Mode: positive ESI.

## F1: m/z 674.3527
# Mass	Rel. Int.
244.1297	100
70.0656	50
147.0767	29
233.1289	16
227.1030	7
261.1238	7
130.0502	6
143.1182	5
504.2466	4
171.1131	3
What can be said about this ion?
Tentatively CC(N)C(=O)NC(C(=O)N1CCCC1C(=O)NC(Cc1ccc(O)cc1)C(=O)N1CCCC1C(=O)NC(CCC(N)=O)C(=O)O)C(C)C or a related isomer (C32H47N7O9, [M+H]+). Likely class: Carboxylic acids and derivatives. Retention 214 s.
Ranked candidates for C32H47N7O9 [M+H]+: 47% CC(N)C(=O)NC(C(=O)N1CCCC1C(=O)NC(Cc1ccc(O)cc1)C(=O)N1CCCC1C(=O)NC(CCC(N)=O)C(=O)O)C(C)C | 53% none of these
Peaks: 261.1238: C14H17N2O3+ | 244.1297: C10H18N3O4+ | 233.1289: C13H17N2O2+ | 227.1030: C10H15N2O4+ | 147.0767: C5H11N2O3+ | 143.1182: C7H15N2O+ | 130.0502: C5H8NO3+ | 70.0656: C4H8N+

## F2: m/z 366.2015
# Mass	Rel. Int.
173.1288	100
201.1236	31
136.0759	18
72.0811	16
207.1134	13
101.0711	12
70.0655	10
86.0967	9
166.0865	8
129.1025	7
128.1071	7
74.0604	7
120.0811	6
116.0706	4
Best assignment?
Tentatively Thr-Val-Phe, CC(C)C(NC(=O)C(N)C(C)O)C(=O)NC(Cc1ccccc1)C(=O)O or a related isomer (C18H27N3O5, [M+H]+). Likely class: Polypeptides. Retention 199 s.
Ranked candidates for C18H27N3O5 [M+H]+: 60% Thr-Val-Phe, CC(C)C(NC(=O)C(N)C(C)O)C(=O)NC(Cc1ccccc1)C(=O)O | 3% Val-Thr-Phe, CC(C)C(N)C(=O)NC(C(=O)NC(Cc1ccccc1)C(=O)O)C(C)O | 37% none of these
Peaks: 207.1134: C11H15N2O2+ | 201.1236: C9H17N2O3+ | 173.1288: C8H17N2O2+ | 166.0865: C9H12NO2+ | 136.0759: C8H10NO+ | 129.1025: C6H13N2O+ | 128.1071: C7H14NO+ | 120.0811: C8H10N+ | 116.0706: C5H10NO2+ | 101.0711: C4H9N2O+ | 86.0967: C5H12N+ | 74.0604: C3H8NO+ | 72.0811: C4H10N+ | 70.0655: C4H8N+

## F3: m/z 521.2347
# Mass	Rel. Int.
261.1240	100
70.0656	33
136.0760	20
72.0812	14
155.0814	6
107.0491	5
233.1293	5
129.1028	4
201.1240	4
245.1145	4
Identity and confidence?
Possibly a dimer of the ion at 261.1240. Ranked ion formulas (unconfirmed): C22H37N2O12+ (score 0.62, explains 85%). Under C22H37N2O12+: peaks explained: 261.1240 C14H17N2O3+, 233.1293 C13H17N2O2+, 201.1240 C9H17N2O3+, 155.0814 C7H11N2O2+, 136.0760 C8H10NO+, 129.1028 C6H13N2O+, 107.0491 C7H7O+, 72.0812 C4H10N+, 70.0656 C4H8N+. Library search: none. Retention 187 s.

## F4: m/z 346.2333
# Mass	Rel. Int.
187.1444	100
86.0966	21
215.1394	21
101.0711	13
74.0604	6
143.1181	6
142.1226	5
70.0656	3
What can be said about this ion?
Tentatively Thr-Leu-Ile, CCC(C)C(NC(=O)C(CC(C)C)NC(=O)C(N)C(C)O)C(=O)O or a related isomer (C16H31N3O5, [M+H]+). Likely class: Polypeptides. Retention 204 s.
Ranked candidates for C16H31N3O5 [M+H]+: 13% Thr-Ile-Ile, CCC(C)C(NC(=O)C(NC(=O)C(N)C(C)O)C(C)CC)C(=O)O | 7% Thr-Ile-Leu, CCC(C)C(NC(=O)C(N)C(C)O)C(=O)NC(CC(C)C)C(=O)O | 5% Thr-Leu-Ile, CCC(C)C(NC(=O)C(CC(C)C)NC(=O)C(N)C(C)O)C(=O)O | 75% none of these
Peaks: 215.1394: C10H19N2O3+ | 187.1444: C9H19N2O2+ | 143.1181: C7H15N2O+ | 142.1226: C8H16NO+ | 101.0711: C4H9N2O+ | 86.0966: C5H12N+ | 74.0604: C3H8NO+

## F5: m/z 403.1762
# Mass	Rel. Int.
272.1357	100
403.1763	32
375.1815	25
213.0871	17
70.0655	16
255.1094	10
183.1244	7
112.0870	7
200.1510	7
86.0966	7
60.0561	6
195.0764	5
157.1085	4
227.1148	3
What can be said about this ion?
Tentative composition C15H27N6O5S+. Retention 180 s.
Ranked candidates for C15H28N6O6S [M+H-H2O]+: 47% Arg-Asp-Met, CSCCC(NC(=O)C(CC(=O)O)NC(=O)C(N)CCCN=C(N)N)C(=O)O | 53% none of these
Peaks: 403.1763: C15H27N6O5S+ precursor | 375.1815: C14H27N6O4S+ (loss of CO) | 272.1357: C10H18N5O4+ | 255.1094: C10H15N4O4+ | 213.0871: C9H13N2O4+ | 200.1510: C8H18N5O+ | 195.0764: C9H11N2O3+ | 183.1244: C8H15N4O+ | 112.0870: C5H10N3+ | 86.0966: C5H12N+ | 70.0655: C4H8N+

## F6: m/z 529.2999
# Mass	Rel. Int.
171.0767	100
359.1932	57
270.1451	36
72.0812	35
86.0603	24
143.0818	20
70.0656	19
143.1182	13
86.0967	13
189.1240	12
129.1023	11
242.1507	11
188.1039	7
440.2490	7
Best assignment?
Ion C23H41N6O8+, likely [M+H]+ of C23H40N6O8; structure open. Likely class: Carboxylic acids and derivatives. Retention 209 s.
Peaks: 359.1932: C15H27N4O6+ | 270.1451: C12H20N3O4+ | 242.1507: C11H20N3O3+ | 189.1240: C8H17N2O3+ | 188.1039: C7H14N3O3+ | 171.0767: C7H11N2O3+ | 143.1182: C7H15N2O+ | 143.0818: C6H11N2O2+ | 129.1023: C6H13N2O+ | 86.0967: C5H12N+ | 86.0603: C4H8NO+ | 72.0812: C4H10N+ | 70.0656: C4H8N+

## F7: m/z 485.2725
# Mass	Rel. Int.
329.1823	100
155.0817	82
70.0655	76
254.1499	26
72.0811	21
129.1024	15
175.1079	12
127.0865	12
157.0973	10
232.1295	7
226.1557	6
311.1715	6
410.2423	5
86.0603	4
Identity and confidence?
Tentative composition C21H37N6O7+. The call may need more than this one scan. Retention 174 s.
Peaks: 329.1823: C14H25N4O5+ | 311.1715: C14H23N4O4+ | 254.1499: C12H20N3O3+ | 232.1295: C9H18N3O4+ | 226.1557: C11H20N3O2+ | 175.1079: C7H15N2O3+ | 157.0973: C7H13N2O2+ | 155.0817: C7H11N2O2+ | 129.1024: C6H13N2O+ | 127.0865: C6H11N2O+ | 72.0811: C4H10N+ | 70.0655: C4H8N+

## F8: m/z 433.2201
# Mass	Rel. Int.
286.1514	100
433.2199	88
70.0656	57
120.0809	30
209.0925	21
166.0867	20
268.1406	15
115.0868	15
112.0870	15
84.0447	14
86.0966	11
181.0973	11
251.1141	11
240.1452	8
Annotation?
Ion C20H29N6O5+, likely [M+H]+ of C20H28N6O5; structure open. Retention 176 s.
Ranked candidates: 16% N=C(N)NCCCC(NC(=O)C1CCC(=O)N1)C(=O)NC(Cc1ccccc1)C(=O)O as [M+H]+ (in silico) | 5% Glu-Arg-Phe, NC(N)=NCCCC(NC(=O)C(N)CCC(=O)O)C(=O)NC(Cc1ccccc1)C(=O)O as [M+H-H2O]+ | 79% none of these
Peaks: 433.2199: C20H29N6O5+ precursor | 286.1514: C11H20N5O4+ | 268.1406: C11H18N5O3+ | 251.1141: C11H15N4O3+ | 240.1452: C10H18N5O2+ | 209.0925: C10H13N2O3+ | 181.0973: C9H13N2O2+ | 166.0867: C9H12NO2+ | 120.0809: C8H10N+ | 115.0868: C5H11N2O+ | 112.0870: C5H10N3+ | 86.0966: C5H12N+ | 84.0447: C4H6NO+ | 70.0656: C4H8N+

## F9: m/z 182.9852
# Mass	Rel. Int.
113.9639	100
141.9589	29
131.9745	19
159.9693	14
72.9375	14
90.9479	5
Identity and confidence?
Likely inorganic or metal-containing ion. Retention 165 s.

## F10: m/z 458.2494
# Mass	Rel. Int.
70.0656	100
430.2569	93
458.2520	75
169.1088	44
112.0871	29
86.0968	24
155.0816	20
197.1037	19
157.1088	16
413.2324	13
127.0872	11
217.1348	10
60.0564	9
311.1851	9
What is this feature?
Tentative composition C22H32N7O4+. Likely class: Carboxylic acids and derivatives. Retention 190 s.
Ranked candidates for C22H31N7O4 [M+H]+: 8% N=C(N)NCCCC1NC(=O)CNC(=O)C2CCCN2C(=O)C(Cc2ccccc2)NC1=O (in silico) | 4% N=C(N)NCCCC1NC(=O)C(Cc2ccccc2)NC(=O)C2CCCN2C(=O)CNC1=O (in silico) | 88% none of these
Peaks: 458.2520: C22H32N7O4+ precursor | 430.2569: C21H32N7O3+ (loss of CO) | 217.1348: C13H17N2O+ | 197.1037: C8H13N4O2+ | 169.1088: C7H13N4O+ | 157.1088: C6H13N4O+ | 155.0816: C7H11N2O2+ | 127.0872: C6H11N2O+ | 112.0871: C5H10N3+ | 86.0968: C5H12N+ | 70.0656: C4H8N+

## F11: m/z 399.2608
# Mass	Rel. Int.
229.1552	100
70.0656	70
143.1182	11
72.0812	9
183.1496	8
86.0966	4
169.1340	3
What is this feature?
Tentatively CCC(C)C(NC(=O)C1CCCN1C(=O)C(NC(=O)C(C)N)C(C)C)C(=O)O or a related isomer (C19H34N4O5, [M+H]+). Retention 206 s.
Ranked candidates for C19H34N4O5 [M+H]+: 36% CCC(C)C(NC(=O)C1CCCN1C(=O)C(NC(=O)C(C)N)C(C)C)C(=O)O | 3% CC(C)CC(NC(=O)C1CCCN1C(=O)C(NC(=O)C(C)N)C(C)C)C(=O)O (in silico) | 61% none of these
Peaks: 229.1552: C11H21N2O3+ | 183.1496: C10H19N2O+ | 143.1182: C7H15N2O+ | 86.0966: C5H12N+ | 72.0812: C4H10N+ | 70.0656: C4H8N+

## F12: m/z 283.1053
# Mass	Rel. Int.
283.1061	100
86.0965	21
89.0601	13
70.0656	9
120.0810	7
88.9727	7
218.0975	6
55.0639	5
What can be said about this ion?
[M+Na]+ of C14H16N2O3; probably cyclo(tyrosyl-prolyl), O=C1NC(Cc2ccc(O)cc2)C(=O)N2CCCC12 or a near isomer. Likely class: Carboxylic acids and derivatives. This ion alone may not settle the call. Retention 165 s.
Peaks: 283.1061: C14H16N2NaO3+ precursor | 120.0810: C8H10N+ | 86.0965: C5H12N+ | 70.0656: C4H8N+

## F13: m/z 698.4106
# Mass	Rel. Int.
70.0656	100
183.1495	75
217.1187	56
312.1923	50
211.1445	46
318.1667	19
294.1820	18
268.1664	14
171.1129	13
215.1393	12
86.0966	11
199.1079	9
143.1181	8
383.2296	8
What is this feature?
Ion C32H56N7O10+, likely [M+H]+ of C32H55N7O10; structure open. Retention 223 s.
Peaks: 383.2296: C18H31N4O5+ | 312.1923: C15H26N3O4+ | 294.1820: C15H24N3O3+ | 268.1664: C13H22N3O3+ | 217.1187: C9H17N2O4+ | 215.1393: C10H19N2O3+ | 211.1445: C11H19N2O2+ | 199.1079: C9H15N2O3+ | 183.1495: C10H19N2O+ | 171.1129: C8H15N2O2+ | 143.1181: C7H15N2O+ | 86.0966: C5H12N+ | 70.0656: C4H8N+

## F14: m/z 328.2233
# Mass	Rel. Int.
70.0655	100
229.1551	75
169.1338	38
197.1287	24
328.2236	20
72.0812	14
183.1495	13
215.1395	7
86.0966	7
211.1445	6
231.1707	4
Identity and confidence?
Tentatively Diprotin B, CC(C)CC(NC(=O)C1CCCN1C(=O)C(N)C(C)C)C(=O)O or a related isomer (C16H29N3O4, [M+H]+). Likely class: Carboxylic acids and derivatives. Retention 165 s.
Ranked candidates for C16H29N3O4 [M+H]+: 30% Diprotin B, CC(C)CC(NC(=O)C1CCCN1C(=O)C(N)C(C)C)C(=O)O | 11% CCC(C)C(NC(=O)C1CCCN1C(=O)C(N)C(C)C)C(=O)O | 59% none of these
Peaks: 328.2236: C16H30N3O4+ precursor | 229.1551: C11H21N2O3+ (loss of C5H9NO) | 215.1395: C10H19N2O3+ | 211.1445: C11H19N2O2+ | 197.1287: C10H17N2O2+ | 183.1495: C10H19N2O+ | 169.1338: C9H17N2O+ | 86.0966: C5H12N+ | 72.0812: C4H10N+ | 70.0655: C4H8N+

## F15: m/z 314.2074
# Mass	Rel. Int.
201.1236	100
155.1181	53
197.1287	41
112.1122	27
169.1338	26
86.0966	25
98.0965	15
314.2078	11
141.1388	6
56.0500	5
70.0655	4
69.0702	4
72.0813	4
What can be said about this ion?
Ion C15H28N3O4+, likely [M+H]+ of C15H27N3O4; structure open. Likely class: Carboxylic acids and derivatives. Retention 176 s.
Peaks: 314.2078: C15H28N3O4+ precursor | 201.1236: C9H17N2O3+ | 197.1287: C10H17N2O2+ | 169.1338: C9H17N2O+ | 155.1181: C8H15N2O+ | 141.1388: C8H17N2+ | 112.1122: C7H14N+ | 98.0965: C6H12N+ | 86.0966: C5H12N+ | 72.0813: C4H10N+ | 70.0655: C4H8N+ | 69.0702: C5H9+ | 56.0500: C3H6N+

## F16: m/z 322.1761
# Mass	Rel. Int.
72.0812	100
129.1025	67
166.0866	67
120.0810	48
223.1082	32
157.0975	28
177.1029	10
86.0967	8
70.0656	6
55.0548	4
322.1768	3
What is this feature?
Tentatively Val-Gly-Phe, CC(C)C(N)C(=O)NCC(=O)NC(Cc1ccccc1)C(=O)O or a related isomer (C16H23N3O4, [M+H]+). Likely class: Polypeptides. Retention 200 s.
Ranked candidates for C16H23N3O4 [M+H]+: 68% Val-Gly-Phe, CC(C)C(N)C(=O)NCC(=O)NC(Cc1ccccc1)C(=O)O | 32% none of these
Peaks: 322.1768: C16H24N3O4+ precursor | 223.1082: C11H15N2O3+ (loss of C5H9NO) | 177.1029: C10H13N2O+ | 166.0866: C9H12NO2+ | 157.0975: C7H13N2O2+ | 129.1025: C6H13N2O+ | 120.0810: C8H10N+ | 86.0967: C5H12N+ | 72.0812: C4H10N+ | 70.0656: C4H8N+ | 55.0548: C4H7+

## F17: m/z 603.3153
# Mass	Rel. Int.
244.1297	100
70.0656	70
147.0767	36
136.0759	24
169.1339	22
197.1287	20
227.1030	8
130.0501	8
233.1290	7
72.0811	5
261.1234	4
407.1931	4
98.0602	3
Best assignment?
[M+H]+ of C29H42N6O8; probably CC(C)C(N)C(=O)N1CCCC1C(=O)NC(Cc1ccc(O)cc1)C(=O)N1CCCC1C(=O)NC(CCC(N)=O)C(=O)O or a near isomer. Likely class: Polypeptides. Retention 187 s.
Ranked candidates for C29H42N6O8 [M+H]+: 79% CC(C)C(N)C(=O)N1CCCC1C(=O)NC(Cc1ccc(O)cc1)C(=O)N1CCCC1C(=O)NC(CCC(N)=O)C(=O)O | 21% none of these
Peaks: 407.1931: C19H27N4O6+ | 261.1234: C14H17N2O3+ | 244.1297: C10H18N3O4+ | 233.1290: C13H17N2O2+ | 227.1030: C10H15N2O4+ | 197.1287: C10H17N2O2+ | 169.1339: C9H17N2O+ | 147.0767: C5H11N2O3+ | 136.0759: C8H10NO+ | 130.0501: C5H8NO3+ | 72.0811: C4H10N+ | 70.0656: C4H8N+

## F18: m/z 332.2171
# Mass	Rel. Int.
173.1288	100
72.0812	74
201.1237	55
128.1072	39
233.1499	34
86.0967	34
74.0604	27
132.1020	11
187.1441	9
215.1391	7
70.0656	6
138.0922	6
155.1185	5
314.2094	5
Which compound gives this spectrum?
Ion C15H30N3O5+, likely [M+H]+ of C15H29N3O5; structure open. Likely class: Polypeptides. Retention 173 s.
Ranked candidates for C15H29N3O5 [M+H]+: 16% Val-Thr-Leu, CC(C)CC(NC(=O)C(NC(=O)C(N)C(C)C)C(C)O)C(=O)O | 6% Val-Thr-Ile, CCC(C)C(NC(=O)C(NC(=O)C(N)C(C)C)C(C)O)C(=O)O | 78% none of these
Peaks: 233.1499: C10H21N2O4+ (loss of C5H9NO) | 215.1391: C10H19N2O3+ | 201.1237: C9H17N2O3+ | 187.1441: C9H19N2O2+ | 173.1288: C8H17N2O2+ | 155.1185: C8H15N2O+ | 138.0922: C8H12NO+ | 132.1020: C6H14NO2+ | 128.1072: C7H14NO+ | 86.0967: C5H12N+ | 74.0604: C3H8NO+ | 72.0812: C4H10N+ | 70.0656: C4H8N+

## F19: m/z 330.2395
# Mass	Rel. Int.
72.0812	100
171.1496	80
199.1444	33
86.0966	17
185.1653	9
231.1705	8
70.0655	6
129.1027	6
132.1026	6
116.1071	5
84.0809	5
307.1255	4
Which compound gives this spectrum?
Ion C16H32N3O4+, likely [M+H]+ of C16H31N3O4; structure open. Retention 193 s.
Ranked candidates for C16H31N3O4 [M+H]+: 29% Val-Val-Leu, CC(C)CC(NC(=O)C(NC(=O)C(N)C(C)C)C(C)C)C(=O)O | 18% Val-Val-Ile, CCC(C)C(NC(=O)C(NC(=O)C(N)C(C)C)C(C)C)C(=O)O | 53% none of these
Peaks: 231.1705: C11H23N2O3+ (loss of C5H9NO) | 199.1444: C10H19N2O2+ | 185.1653: C10H21N2O+ | 171.1496: C9H19N2O+ | 132.1026: C6H14NO2+ | 129.1027: C6H13N2O+ | 116.1071: C6H14NO+ | 86.0966: C5H12N+ | 84.0809: C5H10N+ | 72.0812: C4H10N+ | 70.0655: C4H8N+

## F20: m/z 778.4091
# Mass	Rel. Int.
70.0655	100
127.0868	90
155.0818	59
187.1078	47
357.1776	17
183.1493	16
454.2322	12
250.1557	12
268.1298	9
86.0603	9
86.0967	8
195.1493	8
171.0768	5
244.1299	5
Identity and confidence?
Ion C35H56N9O11+, likely [M+H]+ of C35H55N9O11; structure open. Likely class: Polypeptides. Retention 220 s.
Ranked candidates for C35H55N9O11 [M+H]+: 11% CC(C)CC(NC(=O)C1CCCN1C(=O)CN)C(=O)NCC(=O)N1CCCC1C(=O)N1CC(O)CC1C(=O)NCC(=O)N1CCCC1C(=O)NC(C)C(=O)O (in silico) | 89% none of these
Peaks: 454.2322: C21H28N9O3+ | 268.1298: C12H18N3O4+ | 250.1557: C13H20N3O2+ | 244.1299: C10H18N3O4+ | 195.1493: C11H19N2O+ | 187.1078: C8H15N2O3+ | 183.1493: C10H19N2O+ | 171.0768: C7H11N2O3+ | 155.0818: C7H11N2O2+ | 127.0868: C6H11N2O+ | 86.0967: C5H12N+ | 86.0603: C4H8NO+ | 70.0655: C4H8N+

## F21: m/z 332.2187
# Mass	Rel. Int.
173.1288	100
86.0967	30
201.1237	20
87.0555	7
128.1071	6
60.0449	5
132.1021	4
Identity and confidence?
Tentatively Ser-Ile-Leu, CCC(C)C(NC(=O)C(N)CO)C(=O)NC(CC(C)C)C(=O)O or a related isomer (C15H29N3O5, [M+H]+). Likely class: Carboxylic acids and derivatives. Retention 210 s.
Ranked candidates for C15H29N3O5 [M+H]+: 16% Ser-Ile-Ile, CCC(C)C(NC(=O)C(NC(=O)C(N)CO)C(C)CC)C(=O)O | 10% Ser-Ile-Leu, CCC(C)C(NC(=O)C(N)CO)C(=O)NC(CC(C)C)C(=O)O | 4% Ser-Leu-Leu, CC(C)CC(NC(=O)C(CC(C)C)NC(=O)C(N)CO)C(=O)O | 4% Ser-Leu-Ile, CCC(C)C(NC(=O)C(CC(C)C)NC(=O)C(N)CO)C(=O)O | 66% none of these
Peaks: 201.1237: C9H17N2O3+ | 173.1288: C8H17N2O2+ | 128.1071: C7H14NO+ | 87.0555: C3H7N2O+ | 86.0967: C5H12N+ | 60.0449: C2H6NO+

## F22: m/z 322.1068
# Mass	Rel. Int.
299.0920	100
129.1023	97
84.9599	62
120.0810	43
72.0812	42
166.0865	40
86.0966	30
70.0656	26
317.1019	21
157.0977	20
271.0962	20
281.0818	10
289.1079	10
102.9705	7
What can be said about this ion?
Low-mass fragments fit 157.0977 C7H13N2O2+, 129.1023 C6H13N2O+, 120.0810 C8H10N+, 86.0966 C5H12N+, 72.0812 C4H10N+, 70.0656 C4H8N+. Possible markers: 120.0810 (phenylalanine immonium), 86.0966 (leucine or isoleucine immonium), 70.0656 (proline immonium). No confident formula. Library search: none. Retention 176 s.

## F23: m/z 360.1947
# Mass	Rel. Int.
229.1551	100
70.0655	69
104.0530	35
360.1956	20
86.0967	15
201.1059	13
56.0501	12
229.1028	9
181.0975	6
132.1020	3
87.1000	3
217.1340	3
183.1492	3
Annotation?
Ion C16H30N3O4S+, likely [M+H]+ of C16H29N3O4S; structure open. Likely class: Carboxylic acids and derivatives. Retention 208 s.
Ranked candidates for C16H29N3O4S [M+H]+: 20% Met-Pro-Leu, CSCCC(N)C(=O)N1CCCC1C(=O)NC(CC(C)C)C(=O)O | 17% Met-Pro-Ile, CCC(C)C(NC(=O)C1CCCN1C(=O)C(N)CCSC)C(=O)O | 63% none of these
Peaks: 360.1956: C16H30N3O4S+ precursor | 229.1551: C11H21N2O3+ | 201.1059: C9H17N2OS+ | 181.0975: C9H13N2O2+ | 104.0530: C4H10NS+ | 86.0967: C5H12N+ | 70.0655: C4H8N+ | 56.0501: C3H6N+

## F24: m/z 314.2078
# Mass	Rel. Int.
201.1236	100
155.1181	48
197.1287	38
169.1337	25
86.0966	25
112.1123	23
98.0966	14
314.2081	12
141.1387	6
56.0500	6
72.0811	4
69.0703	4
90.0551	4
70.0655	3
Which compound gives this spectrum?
Ion C15H28N3O4+, likely [M+H]+ of C15H27N3O4; structure open. Likely class: Carboxylic acids and derivatives. Retention 211 s.
Peaks: 314.2081: C15H28N3O4+ precursor | 201.1236: C9H17N2O3+ | 197.1287: C10H17N2O2+ | 169.1337: C9H17N2O+ | 155.1181: C8H15N2O+ | 141.1387: C8H17N2+ | 112.1123: C7H14N+ | 98.0966: C6H12N+ | 86.0966: C5H12N+ | 72.0811: C4H10N+ | 69.0703: C5H9+ | 56.0500: C3H6N+

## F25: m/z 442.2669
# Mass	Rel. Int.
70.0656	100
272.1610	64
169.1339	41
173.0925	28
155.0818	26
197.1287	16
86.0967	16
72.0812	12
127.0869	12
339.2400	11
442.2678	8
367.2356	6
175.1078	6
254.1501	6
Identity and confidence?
Tentatively CCC(C)C(N)C(=O)N1CCCC1C(=O)NCC(=O)NC(C(=O)NCC(=O)O)C(C)C or a related isomer (C20H35N5O6, [M+H]+). Likely class: Polypeptides. Retention 185 s.
Peaks: 442.2678: C20H36N5O6+ precursor | 367.2356: C18H31N4O4+ (loss of C2H5NO2) | 339.2400: C17H31N4O3+ | 272.1610: C12H22N3O4+ | 254.1501: C12H20N3O3+ | 197.1287: C10H17N2O2+ | 175.1078: C7H15N2O3+ | 173.0925: C7H13N2O3+ | 169.1339: C9H17N2O+ | 155.0818: C7H11N2O2+ | 127.0869: C6H11N2O+ | 86.0967: C5H12N+ | 72.0812: C4H10N+ | 70.0656: C4H8N+

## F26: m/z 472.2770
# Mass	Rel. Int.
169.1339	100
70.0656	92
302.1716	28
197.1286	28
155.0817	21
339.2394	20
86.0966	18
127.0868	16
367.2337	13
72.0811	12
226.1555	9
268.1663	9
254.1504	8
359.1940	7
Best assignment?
Tentative composition C21H38N5O7+. The call may need more than this one scan. Retention 169 s.
Peaks: 367.2337: C18H31N4O4+ | 359.1940: C15H27N4O6+ | 302.1716: C13H24N3O5+ | 268.1663: C13H22N3O3+ | 254.1504: C12H20N3O3+ | 226.1555: C11H20N3O2+ | 197.1286: C10H17N2O2+ | 169.1339: C9H17N2O+ | 155.0817: C7H11N2O2+ | 127.0868: C6H11N2O+ | 86.0966: C5H12N+ | 72.0811: C4H10N+ | 70.0656: C4H8N+

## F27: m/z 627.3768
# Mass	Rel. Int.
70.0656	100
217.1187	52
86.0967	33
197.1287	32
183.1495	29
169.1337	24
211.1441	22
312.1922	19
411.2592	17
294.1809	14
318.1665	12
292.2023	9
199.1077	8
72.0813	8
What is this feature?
Low-mass fragments fit 169.1337 C9H17N2O+, 86.0967 C5H12N+, 72.0813 C4H10N+, 70.0656 C4H8N+. Possible markers: 86.0967 (leucine or isoleucine immonium), 70.0656 (proline immonium). No confident formula. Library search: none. Retention 201 s.

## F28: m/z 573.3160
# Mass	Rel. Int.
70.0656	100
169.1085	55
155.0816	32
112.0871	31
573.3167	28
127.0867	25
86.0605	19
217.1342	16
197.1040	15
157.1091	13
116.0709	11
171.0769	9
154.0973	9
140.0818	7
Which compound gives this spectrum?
Tentatively NC(N)=NCCCC(N)C(=O)NCC(=O)N1CCCC1C(=O)NC(Cc1ccccc1)C(=O)N1CCCC1C(=O)O or a related isomer (C27H40N8O6, [M+H]+). Retention 190 s.
Ranked candidates for C27H40N8O6 [M+H]+: 42% NC(N)=NCCCC(N)C(=O)NCC(=O)N1CCCC1C(=O)NC(Cc1ccccc1)C(=O)N1CCCC1C(=O)O | 58% none of these
Peaks: 573.3167: C27H41N8O6+ precursor | 217.1342: C13H17N2O+ | 197.1040: C8H13N4O2+ | 171.0769: C7H11N2O3+ | 169.1085: C7H13N4O+ | 157.1091: C6H13N4O+ | 155.0816: C7H11N2O2+ | 154.0973: C7H12N3O+ | 140.0818: C6H10N3O+ | 127.0867: C6H11N2O+ | 116.0709: C5H10NO2+ | 112.0871: C5H10N3+ | 86.0605: C4H8NO+ | 70.0656: C4H8N+

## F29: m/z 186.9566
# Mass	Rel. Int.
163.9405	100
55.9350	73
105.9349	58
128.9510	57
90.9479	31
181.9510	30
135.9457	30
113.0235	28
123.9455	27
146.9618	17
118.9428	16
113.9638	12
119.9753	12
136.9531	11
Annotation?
Likely inorganic or metal-containing ion. Retention 168 s.

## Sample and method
Species: Bifidobacterium kashiwanohense
Acquired on: Q Exactive
Setting: anaerobic culture
Method: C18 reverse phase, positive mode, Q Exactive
Extract: methanol-water (1:1)
Medium: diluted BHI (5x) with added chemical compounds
Time: 120 h
Study: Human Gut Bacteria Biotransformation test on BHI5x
